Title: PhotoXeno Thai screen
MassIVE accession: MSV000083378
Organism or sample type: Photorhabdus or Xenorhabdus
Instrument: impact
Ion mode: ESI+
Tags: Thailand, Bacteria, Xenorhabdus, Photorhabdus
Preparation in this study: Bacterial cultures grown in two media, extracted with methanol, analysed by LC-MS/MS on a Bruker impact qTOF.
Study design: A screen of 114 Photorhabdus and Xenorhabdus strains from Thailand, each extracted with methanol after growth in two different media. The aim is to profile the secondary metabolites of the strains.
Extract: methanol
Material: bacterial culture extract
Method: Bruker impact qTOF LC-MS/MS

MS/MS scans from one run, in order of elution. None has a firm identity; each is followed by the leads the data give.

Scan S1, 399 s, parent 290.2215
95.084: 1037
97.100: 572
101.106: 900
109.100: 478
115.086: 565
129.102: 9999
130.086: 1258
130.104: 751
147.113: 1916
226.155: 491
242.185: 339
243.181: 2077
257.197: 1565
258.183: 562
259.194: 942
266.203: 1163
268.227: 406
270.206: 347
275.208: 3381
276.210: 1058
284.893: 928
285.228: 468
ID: Fragments with one fitting formula: 115.086 C5H11N2O+, 101.106 C5H13N2+, 97.100 C7H13+. Ranked ion formulas (unconfirmed): C17H28N3O+ 0.24.

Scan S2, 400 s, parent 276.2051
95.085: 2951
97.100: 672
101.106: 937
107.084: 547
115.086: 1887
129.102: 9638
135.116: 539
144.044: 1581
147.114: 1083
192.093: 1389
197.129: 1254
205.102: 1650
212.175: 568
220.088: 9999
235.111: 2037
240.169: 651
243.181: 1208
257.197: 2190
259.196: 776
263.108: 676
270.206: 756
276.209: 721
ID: Fragments with one fitting formula: 115.086 C5H11N2O+, 101.106 C5H13N2+, 97.100 C7H13+.

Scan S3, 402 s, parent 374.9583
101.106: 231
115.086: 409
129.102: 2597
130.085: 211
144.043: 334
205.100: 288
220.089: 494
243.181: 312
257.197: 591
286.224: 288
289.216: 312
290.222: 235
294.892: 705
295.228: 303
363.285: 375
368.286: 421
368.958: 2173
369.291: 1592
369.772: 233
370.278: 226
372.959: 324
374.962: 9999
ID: Fragments with one fitting formula: 115.086 C5H11N2O+, 101.106 C5H13N2+.

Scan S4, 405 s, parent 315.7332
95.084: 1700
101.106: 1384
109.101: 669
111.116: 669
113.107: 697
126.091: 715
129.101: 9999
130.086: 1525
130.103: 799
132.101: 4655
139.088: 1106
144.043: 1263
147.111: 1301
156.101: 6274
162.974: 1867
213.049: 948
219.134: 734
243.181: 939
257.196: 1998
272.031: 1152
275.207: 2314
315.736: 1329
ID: Fragments with one fitting formula: 113.107 C6H13N2+, 111.116 C8H15+, 101.106 C5H13N2+.

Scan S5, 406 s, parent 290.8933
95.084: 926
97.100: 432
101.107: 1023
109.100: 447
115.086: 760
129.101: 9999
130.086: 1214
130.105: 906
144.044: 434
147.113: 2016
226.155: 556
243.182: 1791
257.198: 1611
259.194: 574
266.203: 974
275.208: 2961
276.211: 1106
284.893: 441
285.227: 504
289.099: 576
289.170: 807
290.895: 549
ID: Unassigned.

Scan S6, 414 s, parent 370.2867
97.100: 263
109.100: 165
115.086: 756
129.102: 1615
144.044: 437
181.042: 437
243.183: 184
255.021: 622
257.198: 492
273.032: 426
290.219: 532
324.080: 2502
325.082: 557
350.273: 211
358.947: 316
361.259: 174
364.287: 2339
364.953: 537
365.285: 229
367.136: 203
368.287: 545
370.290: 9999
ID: Fragments with one fitting formula: 115.086 C5H11N2O+, 97.100 C7H13+.

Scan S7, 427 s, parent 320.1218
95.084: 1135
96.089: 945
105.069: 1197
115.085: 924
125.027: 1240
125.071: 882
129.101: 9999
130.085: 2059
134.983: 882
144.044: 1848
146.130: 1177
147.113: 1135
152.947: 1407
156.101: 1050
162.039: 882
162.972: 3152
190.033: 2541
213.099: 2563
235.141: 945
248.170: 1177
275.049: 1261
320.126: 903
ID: Fragments with one fitting formula: 146.130 C6H16N3O+, 115.085 C5H11N2O+.

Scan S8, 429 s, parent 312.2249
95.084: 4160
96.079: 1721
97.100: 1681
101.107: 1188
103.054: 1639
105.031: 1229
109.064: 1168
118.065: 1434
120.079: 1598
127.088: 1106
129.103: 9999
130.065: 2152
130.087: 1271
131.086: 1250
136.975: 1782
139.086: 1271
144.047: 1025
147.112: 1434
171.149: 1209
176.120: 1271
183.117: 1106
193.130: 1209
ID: Fragments with one fitting formula: 130.087 C6H12NO2+, 101.107 C5H13N2+, 97.100 C7H13+. Ranked ion formulas (unconfirmed): C16H30N3O3+ 0.27.

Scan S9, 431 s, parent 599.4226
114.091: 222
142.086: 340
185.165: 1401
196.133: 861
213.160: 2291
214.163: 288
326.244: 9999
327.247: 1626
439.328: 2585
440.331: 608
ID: Tentatively Rhabdopeptide I, CNC(C(=O)NC(C(=O)N(C)C(C(=O)N(C)C(C(=O)NCCc1c[nH]c2ccccc12)C(C)C)C(C)C)C(C)C)C(C)C or a related isomer (C33H54N6O4, [M+H]+). Likely class: Carboxylic acids and derivatives. Estimated probability 0.53.
Chance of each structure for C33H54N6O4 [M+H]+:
- Rhabdopeptide I, CNC(C(=O)NC(C(=O)N(C)C(C(=O)N(C)C(C(=O)NCCc1c[nH]c2ccccc12)C(C)C)C(C)C)C(C)C)C(C)C, p=0.53
- CC(C)C(N)C(=O)N(C)C(C(=O)N(C)C(C(=O)N(C)C(C(=O)NCCc1c[nH]c2ccccc12)C(C)C)C(C)C)C(C)C (in silico), p=0.03
- other, p=0.44
Annotated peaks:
- 185.165 = C10H21N2O+
- 196.133 = C11H18NO2+
- 213.160 = C11H21N2O2+

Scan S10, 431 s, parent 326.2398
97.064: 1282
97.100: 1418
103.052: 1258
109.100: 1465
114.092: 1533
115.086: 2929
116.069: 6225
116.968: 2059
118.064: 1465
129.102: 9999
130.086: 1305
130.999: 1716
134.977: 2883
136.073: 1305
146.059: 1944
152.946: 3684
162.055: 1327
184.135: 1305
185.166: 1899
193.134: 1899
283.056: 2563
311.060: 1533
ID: Fragments with one fitting formula: 116.069 C5H10NO2+, 115.086 C5H11N2O+, 114.092 C6H12NO+, 97.100 C7H13+.

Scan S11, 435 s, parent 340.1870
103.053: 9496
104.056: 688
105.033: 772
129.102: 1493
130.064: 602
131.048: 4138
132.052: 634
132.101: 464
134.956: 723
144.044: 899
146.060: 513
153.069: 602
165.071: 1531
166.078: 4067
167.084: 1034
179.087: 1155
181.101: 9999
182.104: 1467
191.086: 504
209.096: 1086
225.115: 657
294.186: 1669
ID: Tentative composition C21H26NO3+. Estimated probability 0.81.
Annotated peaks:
- 103.053 = C8H7+
- 105.033 = C7H5O+
- 130.064 = C9H8N+
- 131.048 = C9H7O+
- 132.101 = C6H14NO2+
- 144.044 = C9H6NO+
- 146.060 = C9H8NO+
- 153.069 = C12H9+
- 179.087 = C14H11+
- 181.101 = C14H13+
- 191.086 = C15H11+
- 209.096 = C15H13O+
- 294.186 = C20H24NO+ loss of CH2O2

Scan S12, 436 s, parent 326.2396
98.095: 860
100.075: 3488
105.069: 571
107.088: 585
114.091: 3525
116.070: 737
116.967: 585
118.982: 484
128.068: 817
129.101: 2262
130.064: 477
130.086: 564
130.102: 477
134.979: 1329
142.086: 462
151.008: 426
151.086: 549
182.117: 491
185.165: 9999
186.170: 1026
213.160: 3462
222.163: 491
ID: Tentative composition C17H32N3O3+. May be an in-source fragment. Estimated probability 0.72.
Annotated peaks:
- 98.095 = C6H12N+
- 100.075 = C5H10NO+
- 105.069 = C8H9+
- 114.091 = C6H12NO+
- 116.070 = C5H10NO2+
- 128.068 = C6H10NO2+
- 130.064 = C9H8N+
- 130.086 = C6H12NO2+
- 142.086 = C7H12NO2+
- 151.086 = C8H11N2O+
- 182.117 = C10H16NO2+
- 185.165 = C10H21N2O+

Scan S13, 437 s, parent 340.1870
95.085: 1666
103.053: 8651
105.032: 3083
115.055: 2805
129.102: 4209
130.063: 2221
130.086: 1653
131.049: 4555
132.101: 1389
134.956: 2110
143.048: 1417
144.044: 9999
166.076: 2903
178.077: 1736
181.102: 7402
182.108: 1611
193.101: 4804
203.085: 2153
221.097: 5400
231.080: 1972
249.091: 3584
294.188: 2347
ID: Tentative composition C21H26NO3+. A better scan would help confirm this. Estimated probability 0.79.
Annotated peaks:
- 95.085 = C7H11+
- 103.053 = C8H7+
- 105.032 = C7H5O+
- 115.055 = C9H7+
- 130.063 = C9H8N+
- 130.086 = C6H12NO2+
- 131.049 = C9H7O+
- 132.101 = C6H14NO2+
- 143.048 = C10H7O+
- 144.044 = C9H6NO+
- 181.102 = C14H13+
- 193.101 = C15H13+
- 221.097 = C16H13O+

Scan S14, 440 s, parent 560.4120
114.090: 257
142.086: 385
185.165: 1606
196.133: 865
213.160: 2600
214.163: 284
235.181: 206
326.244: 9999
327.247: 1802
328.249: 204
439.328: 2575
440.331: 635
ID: Tentatively CNC(C(=O)NC(C(=O)N(C)C(C(=O)N(C)C(C(=O)NCCc1ccccc1)C(C)C)C(C)C)C(C)C)C(C)C or a related isomer (C31H53N5O4, [M+H]+). Likely class: Carboxylic acids and derivatives. Estimated probability 0.55.
Chance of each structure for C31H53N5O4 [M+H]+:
- CNC(C(=O)NC(C(=O)N(C)C(C(=O)N(C)C(C(=O)NCCc1ccccc1)C(C)C)C(C)C)C(C)C)C(C)C, p=0.55
- CC(C)C(N)C(=O)N(C)C(C(=O)N(C)C(C(=O)N(C)C(C(=O)NCCc1ccccc1)C(C)C)C(C)C)C(C)C (in silico), p=0.04
- other, p=0.41
Annotated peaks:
- 185.165 = C10H21N2O+
- 196.133 = C11H18NO2+
- 213.160 = C11H21N2O2+

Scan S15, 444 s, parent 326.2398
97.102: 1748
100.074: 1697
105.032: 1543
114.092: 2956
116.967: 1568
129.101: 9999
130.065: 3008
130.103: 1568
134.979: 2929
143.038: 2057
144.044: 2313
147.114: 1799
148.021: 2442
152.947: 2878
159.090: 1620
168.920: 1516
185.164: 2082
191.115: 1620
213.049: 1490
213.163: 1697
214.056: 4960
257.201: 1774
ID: Fragments with one fitting formula: 97.102 C7H13+.

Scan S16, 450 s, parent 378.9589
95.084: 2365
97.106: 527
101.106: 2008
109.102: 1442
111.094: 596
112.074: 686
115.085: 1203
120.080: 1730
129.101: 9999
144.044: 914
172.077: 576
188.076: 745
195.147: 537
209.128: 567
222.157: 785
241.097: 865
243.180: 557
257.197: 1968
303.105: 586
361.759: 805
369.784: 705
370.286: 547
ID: Fragments with one fitting formula: 115.085 C5H11N2O+, 109.102 C8H13+, 101.106 C5H13N2+. Ranked ion formulas (unconfirmed): C13H14BrCl2N2O2+ 0.11.

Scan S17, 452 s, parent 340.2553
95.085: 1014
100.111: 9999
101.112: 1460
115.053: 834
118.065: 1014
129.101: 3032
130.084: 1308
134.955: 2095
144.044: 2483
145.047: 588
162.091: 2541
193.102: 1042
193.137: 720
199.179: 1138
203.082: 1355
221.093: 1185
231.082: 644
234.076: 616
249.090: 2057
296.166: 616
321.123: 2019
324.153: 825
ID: Tentative composition C18H34N3O3+. May be an in-source fragment. Estimated probability 0.83.
Annotated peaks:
- 95.085 = C7H11+
- 100.111 = C6H14N+
- 115.053 = C9H7+
- 118.065 = C8H8N+
- 130.084 = C6H12NO2+
- 144.044 = C9H6NO+
- 162.091 = C10H12NO+
- 199.179 = C11H23N2O+

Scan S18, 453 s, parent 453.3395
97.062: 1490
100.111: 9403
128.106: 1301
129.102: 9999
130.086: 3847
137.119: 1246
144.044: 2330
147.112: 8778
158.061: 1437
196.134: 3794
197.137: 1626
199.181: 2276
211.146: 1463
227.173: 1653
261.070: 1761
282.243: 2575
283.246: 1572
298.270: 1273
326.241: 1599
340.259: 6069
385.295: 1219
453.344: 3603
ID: Fragments with one fitting formula: 100.111 C6H14N+. Ranked ion formulas (unconfirmed): C24H45N4O4+ 0.08.

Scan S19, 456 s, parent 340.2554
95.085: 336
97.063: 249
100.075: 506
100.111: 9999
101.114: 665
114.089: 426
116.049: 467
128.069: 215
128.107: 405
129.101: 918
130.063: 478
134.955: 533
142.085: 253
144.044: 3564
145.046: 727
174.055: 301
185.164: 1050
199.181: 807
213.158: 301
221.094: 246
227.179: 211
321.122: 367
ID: Tentative composition C18H34N3O3+. May be an in-source fragment. Estimated probability 0.77.
Annotated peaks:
- 100.075 = C5H10NO+
- 100.111 = C6H14N+
- 114.089 = C6H12NO+
- 116.049 = C8H6N+
- 128.107 = C7H14NO+
- 130.063 = C9H8N+
- 144.044 = C9H6NO+
- 185.164 = C10H21N2O+
- 199.181 = C11H23N2O+

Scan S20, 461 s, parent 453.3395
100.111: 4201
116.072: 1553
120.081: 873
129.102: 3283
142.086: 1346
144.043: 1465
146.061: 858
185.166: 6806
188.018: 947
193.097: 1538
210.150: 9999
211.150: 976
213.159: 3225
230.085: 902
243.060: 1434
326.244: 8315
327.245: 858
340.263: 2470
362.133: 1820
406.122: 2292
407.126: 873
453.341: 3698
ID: Tentative composition C24H45N4O4+. Estimated probability 0.55.
Annotated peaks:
- 100.111 = C6H14N+
- 116.072 = C5H10NO2+
- 120.081 = C8H10N+
- 142.086 = C7H12NO2+
- 144.043 = C9H6NO+
- 146.061 = C9H8NO+
- 185.166 = C10H21N2O+
- 193.097 = C10H13N2O2+
- 210.150 = C12H20NO2+
- 213.159 = C11H21N2O2+
- 340.263 = C23H34NO+
- 453.341 = C24H45N4O4+ precursor

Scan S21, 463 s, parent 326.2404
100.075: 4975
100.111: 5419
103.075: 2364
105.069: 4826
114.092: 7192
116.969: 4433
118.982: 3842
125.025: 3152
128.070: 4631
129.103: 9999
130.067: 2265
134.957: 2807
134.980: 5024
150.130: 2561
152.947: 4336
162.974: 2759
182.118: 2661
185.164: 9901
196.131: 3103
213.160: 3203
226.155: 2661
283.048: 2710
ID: Fragments with one fitting formula: 100.111 C6H14N+. Ranked ion formulas (unconfirmed): C17H32N3O3+ 0.18.

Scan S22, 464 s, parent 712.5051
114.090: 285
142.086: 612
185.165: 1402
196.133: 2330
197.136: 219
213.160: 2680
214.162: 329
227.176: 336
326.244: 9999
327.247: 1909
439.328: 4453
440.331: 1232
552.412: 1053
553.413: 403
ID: Tentatively Rhabdopeptide J, CNC(C(=O)NC(C(=O)N(C)C(C(=O)N(C)C(C(=O)N(C)C(C(=O)NCCc1c[nH]c2ccccc12)C(C)C)C(C)C)C(C)C)C(C)C)C(C)C or a related isomer (C39H65N7O5, [M+H]+). Likely class: Carboxylic acids and derivatives. Estimated probability 0.51.
Chance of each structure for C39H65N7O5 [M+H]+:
- Rhabdopeptide J, CNC(C(=O)NC(C(=O)N(C)C(C(=O)N(C)C(C(=O)N(C)C(C(=O)NCCc1c[nH]c2ccccc12)C(C)C)C(C)C)C(C)C)C(C)C)C(C)C, p=0.37
- CC(C)C(N)C(=O)N(C)C(C(=O)N(C)C(C(=O)N(C)C(C(=O)N(C)C(C(=O)NCCc1c[nH]c2ccccc12)C(C)C)C(C)C)C(C)C)C(C)C (in silico), p=0.03
- other, p=0.60
Annotated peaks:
- 142.086 = C7H12NO2+
- 185.165 = C10H21N2O+
- 196.133 = C11H18NO2+
- 213.160 = C11H21N2O2+
